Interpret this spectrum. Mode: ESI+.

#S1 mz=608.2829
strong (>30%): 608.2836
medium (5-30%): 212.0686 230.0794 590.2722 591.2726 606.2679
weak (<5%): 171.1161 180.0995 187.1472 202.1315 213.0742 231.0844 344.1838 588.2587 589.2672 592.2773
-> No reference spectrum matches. No formula scored well. It comes off at 3.9 min.

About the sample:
The study covers: Homo sapiens, Bacteria
MS platform: Orbitrap Fusion
Preparation in this study: Fecal samples; TMT MS3 quantitative proteomics on Orbitrap Fusion; metabolomics by LC-MS/MS on Bruker Maxis qTOF.
Dataset: UC Severity Multiomics MSV000082094
Repository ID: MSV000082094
